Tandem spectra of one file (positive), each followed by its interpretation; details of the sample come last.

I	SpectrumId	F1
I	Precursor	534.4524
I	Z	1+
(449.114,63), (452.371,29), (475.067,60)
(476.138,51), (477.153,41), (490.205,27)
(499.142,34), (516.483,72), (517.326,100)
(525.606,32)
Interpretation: Ion formula probably C33H60NO4+. This scan alone may not settle the call. Observed at 2010 s.

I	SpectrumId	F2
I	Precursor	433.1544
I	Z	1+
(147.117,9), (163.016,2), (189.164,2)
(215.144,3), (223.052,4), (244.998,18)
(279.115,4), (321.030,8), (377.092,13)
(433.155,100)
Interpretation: Formula candidates: C19H31O7P2+, score 0.43; C24H27NaO4P+, score 0.13. Losses from the precursor: C4H8 to 377.092. By mass alone: 147.117 C11H15+. Observed at 449 s.

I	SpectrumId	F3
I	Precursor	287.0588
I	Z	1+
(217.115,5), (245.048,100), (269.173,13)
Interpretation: Ion formula probably C15H12ClN2O2+. Estimated probability 0.85. Observed at 189 s.
Annotated peaks: 245.048 C13H10ClN2O+

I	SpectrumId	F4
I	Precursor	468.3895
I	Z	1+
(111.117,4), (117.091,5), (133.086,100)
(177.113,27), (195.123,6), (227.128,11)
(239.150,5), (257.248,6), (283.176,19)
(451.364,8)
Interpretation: [M+NH4]+ of C24H50O7; a weak lead is Hexaethylene glycol monododecyl ether, CCCCCCCCCCCCOCCOCCOCCOCCOCCOCCO or something close to it. Estimated probability 0.56. Observed at 439 s.
Ranked candidates for C24H50O7 [M+NH4]+: Hexaethylene glycol monododecyl ether, CCCCCCCCCCCCOCCOCCOCCOCCOCCOCCO 0.56; not listed 0.44
Annotated peaks: 111.117 C8H15+; 117.091 C6H13O2+; 195.123 C8H19O5+; 227.128 C12H19O4+; 239.150 C10H23O6+; 257.248 C16H33O2+; 283.176 C12H27O7+; 451.364 C24H51O7+

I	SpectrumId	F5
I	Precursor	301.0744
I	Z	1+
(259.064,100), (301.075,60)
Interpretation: Likely Clobazam, CN1C(=O)CC(=O)N(c2ccccc2)c2cc(Cl)ccc21 (C16H13ClN2O2, [M+H]+). This scan alone may not settle the call. Estimated probability 0.89. Observed at 196 s.
Ranked candidates for C16H13ClN2O2 [M+H]+: Clobazam, CN1C(=O)CC(=O)N(c2ccccc2)c2cc(Cl)ccc21 0.89; not listed 0.11
Annotated peaks: 259.064 C14H12ClN2O+; 301.075 C16H14ClN2O2+ precursor

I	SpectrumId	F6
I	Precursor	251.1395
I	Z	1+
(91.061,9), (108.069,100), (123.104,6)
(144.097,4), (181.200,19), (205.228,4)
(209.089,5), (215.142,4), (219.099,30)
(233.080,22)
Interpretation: Ion formula probably C13H19N2O3+. Estimated probability 0.70. Observed at 191 s.
Annotated peaks: 108.069 C6H8N2+•

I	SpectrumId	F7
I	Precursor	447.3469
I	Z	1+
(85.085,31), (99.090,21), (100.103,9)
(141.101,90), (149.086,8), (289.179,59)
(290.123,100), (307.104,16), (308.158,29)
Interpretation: Likely formula C28H46O4 ([M+H]+, ion C28H47O4+). Some main peaks are unassigned, so the spectrum may be mixed. Observed at 1352 s.

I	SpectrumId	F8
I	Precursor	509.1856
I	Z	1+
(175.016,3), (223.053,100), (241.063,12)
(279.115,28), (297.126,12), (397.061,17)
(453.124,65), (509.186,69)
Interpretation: Reads as metal adduct ion. Estimated probability 0.66. Observed at 724 s.

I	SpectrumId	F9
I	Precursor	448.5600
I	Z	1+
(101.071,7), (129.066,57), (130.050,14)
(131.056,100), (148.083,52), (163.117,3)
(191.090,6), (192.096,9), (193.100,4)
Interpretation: By mass alone: 130.050 C5H8NO3+, 129.066 C5H9N2O2+, 101.071 C4H9N2O+. Observed at 414 s.

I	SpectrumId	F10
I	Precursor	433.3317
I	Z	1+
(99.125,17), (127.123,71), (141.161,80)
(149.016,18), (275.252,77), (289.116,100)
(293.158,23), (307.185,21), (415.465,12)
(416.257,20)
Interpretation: By mass alone: 127.123 C7H15N2+. Observed at 1925 s.

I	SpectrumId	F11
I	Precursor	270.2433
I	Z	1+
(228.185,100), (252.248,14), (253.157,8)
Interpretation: Ion formula probably C16H32NO2+. Observed at 621 s.

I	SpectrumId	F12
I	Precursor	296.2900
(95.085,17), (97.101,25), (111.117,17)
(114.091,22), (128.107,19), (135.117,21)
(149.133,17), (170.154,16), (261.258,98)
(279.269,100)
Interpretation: By mass alone: 95.085 C7H11+. Observed at 836 s.

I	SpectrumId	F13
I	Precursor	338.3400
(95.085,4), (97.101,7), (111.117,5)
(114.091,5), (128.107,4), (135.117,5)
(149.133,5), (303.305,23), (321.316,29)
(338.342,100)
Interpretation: A weak lead: FA 22:1 amide, C22H43NO, [M+H]+. Estimated probability 0.59. Observed at 993 s.
Annotated peaks: 95.085 C7H11+; 97.101 C7H13+; 111.117 C8H15+; 114.091 C6H12NO+; 128.107 C7H14NO+; 135.117 C10H15+; 149.133 C11H17+; 303.305 C22H39+; 321.316 C22H41O+; 338.342 C22H44NO+ precursor

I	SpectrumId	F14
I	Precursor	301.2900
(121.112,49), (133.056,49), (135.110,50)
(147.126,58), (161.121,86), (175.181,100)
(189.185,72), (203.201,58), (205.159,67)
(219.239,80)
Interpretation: Composition C22H37+; not identified further. This scan alone may not settle the call. Some main peaks are unassigned, so the spectrum may be mixed. Observed at 715 s.

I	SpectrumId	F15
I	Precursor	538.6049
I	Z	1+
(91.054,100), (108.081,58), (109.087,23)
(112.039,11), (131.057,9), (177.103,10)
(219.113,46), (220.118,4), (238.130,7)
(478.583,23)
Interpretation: Losses from the precursor: C2H4O2 to 478.583. By mass alone: 112.039 C5H6NO2+, 108.081 C7H10N+, 91.054 C7H7+. Observed at 744 s.

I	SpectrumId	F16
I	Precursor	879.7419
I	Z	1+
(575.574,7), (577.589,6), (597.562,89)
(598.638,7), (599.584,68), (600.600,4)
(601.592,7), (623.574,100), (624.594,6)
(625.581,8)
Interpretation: Likely formula C55H100O6 ([M+Na]+, ion C55H100NaO6+). Likely class: Glycerolipids. This scan alone may not settle the call. Estimated probability 0.92. Observed at 1660 s.
Annotated peaks: 575.574 C37H76NaO2+; 597.562 C41H73O2+; 623.574 C41H76NaO2+

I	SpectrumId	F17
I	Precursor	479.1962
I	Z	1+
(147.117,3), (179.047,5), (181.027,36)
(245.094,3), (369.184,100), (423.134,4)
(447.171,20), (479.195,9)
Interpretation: Formula candidates: C21H37O8P2+, score 0.38; C26H33NaO5P+, score 0.08. Losses from the precursor: CH4O to 447.171. Observed at 322 s.

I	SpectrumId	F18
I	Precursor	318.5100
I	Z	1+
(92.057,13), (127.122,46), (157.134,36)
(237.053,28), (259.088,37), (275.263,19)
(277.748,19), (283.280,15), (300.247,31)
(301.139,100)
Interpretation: Unknown. Observed at 750 s.

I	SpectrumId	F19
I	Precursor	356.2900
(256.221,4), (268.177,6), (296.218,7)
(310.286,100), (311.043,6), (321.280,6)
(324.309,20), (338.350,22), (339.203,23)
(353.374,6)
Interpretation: Formula candidates: C19H38N3O3+, score 0.18. Observed at 653 s.

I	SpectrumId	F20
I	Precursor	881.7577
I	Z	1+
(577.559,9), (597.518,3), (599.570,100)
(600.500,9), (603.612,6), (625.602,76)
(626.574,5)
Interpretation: Composition C55H102NaO6+; not identified further. This scan alone may not settle the call. Observed at 1684 s.

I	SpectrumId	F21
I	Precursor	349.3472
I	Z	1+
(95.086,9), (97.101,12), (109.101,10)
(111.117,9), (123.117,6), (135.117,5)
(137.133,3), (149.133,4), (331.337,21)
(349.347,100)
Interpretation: Likely the lipid FA 24:1 (C24H46O2, [M+H-H2O]+). Estimated probability 0.82. Observed at 981 s.
Annotated peaks: 95.086 C7H11+; 97.101 C7H13+; 109.101 C8H13+; 111.117 C8H15+; 123.117 C9H15+; 135.117 C10H15+; 137.133 C10H17+; 149.133 C11H17+; 331.337 C24H43+; 349.347 C24H45O+ precursor

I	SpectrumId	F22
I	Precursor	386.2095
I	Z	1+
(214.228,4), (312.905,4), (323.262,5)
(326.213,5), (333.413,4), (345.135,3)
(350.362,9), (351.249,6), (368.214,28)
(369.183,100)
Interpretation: Formula candidates: C18H32N3O4S+, score 0.32. Losses from the precursor: NH3 to 369.183. Observed at 291 s.

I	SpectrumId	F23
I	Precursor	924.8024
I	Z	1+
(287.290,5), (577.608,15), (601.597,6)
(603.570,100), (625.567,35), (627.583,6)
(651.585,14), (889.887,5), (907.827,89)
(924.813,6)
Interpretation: Composition C59H106NO6+; not identified further. This scan alone may not settle the call. Estimated probability 0.98. Observed at 1652 s.
Annotated peaks: 603.570 C40H75O3+; 924.813 C59H106NO6+ precursor

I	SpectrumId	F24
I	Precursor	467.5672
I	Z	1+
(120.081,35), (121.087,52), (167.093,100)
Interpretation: By mass alone: 167.093 C7H11N4O+, 120.081 C8H10N+. Observed at 497 s.

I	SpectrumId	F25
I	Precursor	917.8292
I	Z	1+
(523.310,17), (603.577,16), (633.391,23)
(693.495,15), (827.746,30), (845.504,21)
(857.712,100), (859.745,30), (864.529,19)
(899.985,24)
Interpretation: Ion formula probably C57H109N2O6+. This ion alone may not settle the call. Observed at 1684 s.

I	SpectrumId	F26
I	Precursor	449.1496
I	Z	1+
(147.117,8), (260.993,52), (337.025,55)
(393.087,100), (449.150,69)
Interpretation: Formula candidates: C19H31O8P2+, score 0.42; C24H27NaO5P+, score 0.10. Losses from the precursor: C4H8 to 393.087. By mass alone: 147.117 C11H15+. Observed at 335 s.

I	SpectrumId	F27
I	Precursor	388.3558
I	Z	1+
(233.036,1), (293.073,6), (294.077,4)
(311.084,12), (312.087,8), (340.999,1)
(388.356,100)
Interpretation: Composition C24H47NNaO+; not identified further. This ion alone may not settle the call. Observed at 981 s.

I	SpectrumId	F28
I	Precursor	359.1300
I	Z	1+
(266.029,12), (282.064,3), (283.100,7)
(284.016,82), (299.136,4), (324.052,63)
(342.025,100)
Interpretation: Ion formula probably C12H25N2O8S+. The selected precursor is its M+2 isotope peak. Observed at 174 s.

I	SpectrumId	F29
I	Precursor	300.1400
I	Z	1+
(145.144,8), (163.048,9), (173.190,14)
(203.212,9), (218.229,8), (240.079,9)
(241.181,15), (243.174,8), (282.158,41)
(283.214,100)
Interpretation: Unassigned. Observed at 634 s.

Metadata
Mass spectrometer: LTQ Velos ETD
Study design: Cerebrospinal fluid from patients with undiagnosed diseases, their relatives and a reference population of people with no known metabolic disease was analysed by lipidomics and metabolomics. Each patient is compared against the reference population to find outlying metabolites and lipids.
Method: LC-MS/MS lipidomics, positive mode
Run type: pooled QC
Title: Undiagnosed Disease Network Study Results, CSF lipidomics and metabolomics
Tags: metabolomics, lipidomics, rare disease, cerebrospinal fluid, undiagnosed diseases
MassIVE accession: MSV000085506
